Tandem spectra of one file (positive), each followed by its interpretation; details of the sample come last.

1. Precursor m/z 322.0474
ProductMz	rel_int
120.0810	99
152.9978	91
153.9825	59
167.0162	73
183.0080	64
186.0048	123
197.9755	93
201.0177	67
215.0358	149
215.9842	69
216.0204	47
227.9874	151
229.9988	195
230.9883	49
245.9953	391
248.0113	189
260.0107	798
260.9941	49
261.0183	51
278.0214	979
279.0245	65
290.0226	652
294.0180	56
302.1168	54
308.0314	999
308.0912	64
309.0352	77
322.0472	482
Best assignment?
Losses from the precursor: CH4O to 290.0226. Tentative formulas, best first: C13H12N3O5S+ 0.08. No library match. Elutes at 4.2 min.

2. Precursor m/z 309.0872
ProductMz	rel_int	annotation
178.0666	49	C13H8N+
180.0813	61	C13H10N+
205.0746	69	C14H9N2+
206.0835	289
207.0891	203
217.0746	43	C15H9N2+ (C2H4O4 lost)
234.0755	92
235.0861	62	C15H11N2O+ (C2H2O3 lost)
263.0804	999	C16H11N2O2+ (CH2O2 lost)
264.0842	202
281.0925	53	C16H13N2O3+ (CO lost)
Best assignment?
Likely Flazin, O=C(O)c1cc2c([nH]c3ccccc32)c(-c2ccc(CO)o2)n1 (C17H12N2O4, [M+H]+). Elutes at 4.3 min.
Possible structures for C17H12N2O4 [M+H]+ (probability): Flazin, O=C(O)c1cc2c([nH]c3ccccc32)c(-c2ccc(CO)o2)n1 (0.80); something else (0.20)

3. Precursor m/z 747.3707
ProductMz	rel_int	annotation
86.0937	149
159.0740	136
169.1348	149	C9H17N2O+
183.1485	140	C10H19N2O+
199.1034	152	C4H15N4O5+
211.1405	119	C6H19N4O4+
213.1254	135
215.1376	311
216.1436	167	C8H18N5O2+
229.0941	128
229.1522	300	C11H21N2O3+
231.1537	117
233.1270	999
234.1319	273
244.1306	338
245.1164	147
261.1252	252
279.1440	129
308.1962	124
337.2310	128
340.1596	172
341.1789	151
344.1839	124
372.1958	121
376.1881	212
455.2612	171
469.2442	271
644.0101	145
Annotation?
Likely formula C39H50N6O9 ([M+H]+, ion C39H51N6O9+). A better scan would help confirm this. Elutes at 4.4 min.

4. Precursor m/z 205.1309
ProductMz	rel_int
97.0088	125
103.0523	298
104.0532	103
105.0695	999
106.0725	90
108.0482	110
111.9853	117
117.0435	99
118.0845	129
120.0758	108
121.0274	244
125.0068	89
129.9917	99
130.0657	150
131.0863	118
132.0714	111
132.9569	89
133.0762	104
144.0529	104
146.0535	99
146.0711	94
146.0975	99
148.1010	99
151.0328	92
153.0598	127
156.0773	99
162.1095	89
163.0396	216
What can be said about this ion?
No confident formula. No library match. Elutes at 4.4 min.

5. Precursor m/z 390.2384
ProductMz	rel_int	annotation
91.0533	53	C7H7+
105.0707	69	C8H9+
120.0807	300	C8H10N+
129.0688	41	C10H9+
130.0647	82	C9H8N+
131.0725	50
132.0806	333	C9H10N+
146.0939	44
149.0224	121	C8H5O3+
160.0751	42	C10H10NO+
174.1253	51
178.0840	42	C5H12N3O4+
184.0734	69
188.1430	999	C13H18N+
189.1468	243
217.1685	50	C14H21N2+
231.1504	240	C14H19N2O+
232.1491	43
245.1656	257	C15H21N2O+
247.9338	42
273.1588	88	C16H21N2O2+
277.1556	403
278.1579	111
What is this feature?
Best ion formula, uncertain: C21H32N3O4+. Elutes at 4.5 min.

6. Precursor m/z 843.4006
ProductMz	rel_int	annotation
86.0998	50
129.1069	70
169.1337	40	C9H17N2O+
172.9395	40
183.1446	47
197.1274	50
199.1012	50
223.1295	55
245.1164	66
327.2046	46
344.1810	43
362.1420	44
382.1624	43
412.2219	45
425.2502	49
427.3660	47
457.2566	49
545.5557	46
550.7308	46
560.7682	40
566.3314	40
583.3211	57
605.2967	42
717.4025	41
724.2871	41	C38H43N3NaO10+
725.9250	46
771.4149	78
843.3985	999	C41H56N8NaO10+ (precursor)
Annotation?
Best ion formula, uncertain: C41H56N8NaO10+. Another ion of the same compound would help confirm this. Elutes at 4.6 min.

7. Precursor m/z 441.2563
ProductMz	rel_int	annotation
104.0524	112
113.0057	115
130.0868	117	C6H12NO2+
135.0555	123	C7H7N2O+
162.0639	127
167.9905	122	C4H3NNaO5+
183.0991	150
206.1192	117	C12H16NO2+
216.0780	137
226.0710	125
233.0890	117
235.0182	125
236.0268	130
240.0166	117
240.0381	114
247.1268	114
249.1496	112
251.0931	122
265.7777	125
269.0152	127
287.1143	115	C13H19O7+
324.2277	112
359.2503	183
382.2272	112	C20H32NO6+ (H6NNaO lost)
384.9915	138
425.2156	118
439.2421	115
441.2545	999	C20H38N2NaO7+ (precursor)
Which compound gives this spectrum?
Likely formula C20H38N2O7 ([M+Na]+, ion C20H38N2NaO7+). Another ion of the same compound would help confirm this. Elutes at 4.8 min.

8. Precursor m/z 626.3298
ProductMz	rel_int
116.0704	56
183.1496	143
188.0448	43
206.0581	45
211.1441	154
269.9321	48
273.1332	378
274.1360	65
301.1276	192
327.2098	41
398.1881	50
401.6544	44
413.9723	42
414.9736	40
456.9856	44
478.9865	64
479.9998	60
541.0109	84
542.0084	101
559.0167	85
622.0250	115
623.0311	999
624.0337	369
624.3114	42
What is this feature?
Likely formula C31H43N7O7 ([M+H]+, ion C31H44N7O7+). Some main peaks are unassigned, so the spectrum may be mixed. Elutes at 4.8 min.

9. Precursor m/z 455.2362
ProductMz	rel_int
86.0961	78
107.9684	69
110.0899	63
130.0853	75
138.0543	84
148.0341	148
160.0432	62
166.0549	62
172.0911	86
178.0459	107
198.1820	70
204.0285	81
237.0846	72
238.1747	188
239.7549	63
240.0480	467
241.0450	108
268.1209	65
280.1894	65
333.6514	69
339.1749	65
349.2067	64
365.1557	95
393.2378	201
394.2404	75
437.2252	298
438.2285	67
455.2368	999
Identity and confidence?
Losses from the precursor: H2O to 437.2252. By mass alone: 86.0961 C5H12N+. Commonly read as 86.0961 (leucine or isoleucine immonium), though other structures fit. No confident formula. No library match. Elutes at 4.8 min.

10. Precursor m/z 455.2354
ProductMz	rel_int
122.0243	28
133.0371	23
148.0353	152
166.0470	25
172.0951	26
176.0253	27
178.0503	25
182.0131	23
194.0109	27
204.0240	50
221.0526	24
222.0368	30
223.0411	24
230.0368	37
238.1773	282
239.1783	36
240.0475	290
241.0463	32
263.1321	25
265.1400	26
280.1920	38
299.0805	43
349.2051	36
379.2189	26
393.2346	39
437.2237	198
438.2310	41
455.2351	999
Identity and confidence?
Losses from the precursor: H2O to 437.2237. No confident formula. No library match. Elutes at 4.9 min.

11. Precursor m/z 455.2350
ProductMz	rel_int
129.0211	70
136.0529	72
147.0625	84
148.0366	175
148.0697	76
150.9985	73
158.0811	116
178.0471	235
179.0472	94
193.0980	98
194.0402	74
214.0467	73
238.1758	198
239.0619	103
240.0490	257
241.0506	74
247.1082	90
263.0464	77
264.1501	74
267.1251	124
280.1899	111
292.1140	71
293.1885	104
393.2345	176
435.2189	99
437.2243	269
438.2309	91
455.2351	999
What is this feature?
Losses from the precursor: H2O to 437.2243. No confident formula. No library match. Elutes at 4.9 min.

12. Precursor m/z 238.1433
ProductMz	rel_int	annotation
87.0427	55	C4H7O2+
91.0554	56	C7H7+
93.0659	52
94.0646	41	C6H8N+
108.0782	50
109.0649	175	C7H9O+
110.0679	41
119.0847	97	C9H11+
121.0893	44
135.1036	65
136.1118	354	C9H14N+
137.0970	61	C9H13O+
148.0755	240	C9H10NO+ (C4H10O2 lost)
150.1247	80
162.0900	91	C10H12NO+ (C3H8O2 lost)
178.1221	999	C11H16NO+ (C2H4O2 lost)
179.1265	167
238.1418	126	C13H20NO3+ (precursor)
Best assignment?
Likely formula C13H19NO3 ([M+H]+, ion C13H20NO3+). Elutes at 5.1 min.

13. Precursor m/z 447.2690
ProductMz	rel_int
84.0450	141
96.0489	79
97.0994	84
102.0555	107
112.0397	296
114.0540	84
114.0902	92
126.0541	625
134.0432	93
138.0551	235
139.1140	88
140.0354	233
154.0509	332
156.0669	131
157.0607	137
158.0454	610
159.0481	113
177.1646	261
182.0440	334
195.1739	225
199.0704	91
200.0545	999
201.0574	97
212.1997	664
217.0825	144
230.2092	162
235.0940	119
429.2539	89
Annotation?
By mass alone: 102.0555 C4H8NO2+, 97.0994 C7H13+, 84.0450 C4H6NO+. No confident formula. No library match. Elutes at 5.2 min.

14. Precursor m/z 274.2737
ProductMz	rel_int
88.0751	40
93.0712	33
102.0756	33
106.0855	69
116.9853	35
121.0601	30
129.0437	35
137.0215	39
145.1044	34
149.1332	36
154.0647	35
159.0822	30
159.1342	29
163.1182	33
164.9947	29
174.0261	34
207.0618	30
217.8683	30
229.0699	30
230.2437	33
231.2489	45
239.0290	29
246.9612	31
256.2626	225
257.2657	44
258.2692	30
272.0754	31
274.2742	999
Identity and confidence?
Best ion formula, uncertain: C16H36NO2+. Elutes at 5.3 min.

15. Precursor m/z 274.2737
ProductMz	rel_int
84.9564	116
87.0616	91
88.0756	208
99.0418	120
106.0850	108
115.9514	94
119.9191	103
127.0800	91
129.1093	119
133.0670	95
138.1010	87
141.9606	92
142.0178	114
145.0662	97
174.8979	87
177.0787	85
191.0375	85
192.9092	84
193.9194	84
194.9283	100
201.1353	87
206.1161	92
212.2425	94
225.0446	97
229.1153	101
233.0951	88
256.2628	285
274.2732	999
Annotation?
Best ion formula, uncertain: C16H36NO2+. Elutes at 5.3 min.

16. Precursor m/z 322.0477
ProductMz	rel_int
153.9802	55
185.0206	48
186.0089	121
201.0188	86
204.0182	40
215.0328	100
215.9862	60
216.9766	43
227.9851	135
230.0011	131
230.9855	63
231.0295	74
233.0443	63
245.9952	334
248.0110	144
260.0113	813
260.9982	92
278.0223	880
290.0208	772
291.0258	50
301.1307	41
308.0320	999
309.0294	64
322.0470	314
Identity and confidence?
Losses from the precursor: CH4O to 290.0208. Tentative formulas, best first: C13H12N3O5S+ 0.19. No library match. Elutes at 5.3 min.

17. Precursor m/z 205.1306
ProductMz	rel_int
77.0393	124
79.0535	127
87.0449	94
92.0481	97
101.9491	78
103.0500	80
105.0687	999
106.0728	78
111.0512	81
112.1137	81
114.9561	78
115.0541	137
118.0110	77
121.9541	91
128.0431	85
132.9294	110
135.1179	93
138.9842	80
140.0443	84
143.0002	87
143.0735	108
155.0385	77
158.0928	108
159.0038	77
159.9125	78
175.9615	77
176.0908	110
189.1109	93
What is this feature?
By mass alone: 135.1179 C10H15+, 112.1137 C7H14N+. No confident formula. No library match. Elutes at 5.3 min.

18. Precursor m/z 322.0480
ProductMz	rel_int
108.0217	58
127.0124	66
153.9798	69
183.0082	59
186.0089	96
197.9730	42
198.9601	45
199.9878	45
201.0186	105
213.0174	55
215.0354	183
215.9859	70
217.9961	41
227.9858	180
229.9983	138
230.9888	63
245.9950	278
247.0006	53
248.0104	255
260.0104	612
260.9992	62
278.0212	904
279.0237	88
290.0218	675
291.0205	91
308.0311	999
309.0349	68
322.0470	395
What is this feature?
Losses from the precursor: CH4O to 290.0218. Tentative formulas, best first: C13H12N3O5S+ 0.43. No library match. Elutes at 5.3 min.

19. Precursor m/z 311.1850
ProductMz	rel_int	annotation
97.0637	103	C6H9O+
109.0272	71	C6H5O2+
109.0983	48
111.0435	116	C6H7O2+
125.0587	43	C7H9O2+
145.0982	44
153.0546	218	C8H9O3+
153.1263	40	C10H17O+
156.8904	50
163.1116	57	C11H15O+
181.0472	68
181.1200	84
191.1062	191	C12H15O2+
193.0830	66
195.0994	46	C11H15O3+
200.0599	42
209.1164	999	C12H17O3+
210.1197	76
237.1110	133	C13H17O4+ (C4H10O lost)
269.1570	43
Which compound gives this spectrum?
Likely formula C17H26O5 ([M+H]+, ion C17H27O5+). Elutes at 5.6 min.

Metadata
Source given for the study: environmental samples
Instrument: maXis
Preparation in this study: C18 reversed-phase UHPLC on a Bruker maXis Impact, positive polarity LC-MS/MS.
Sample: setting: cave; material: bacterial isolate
Data set: Cave Bacteria Metabolic Profiling
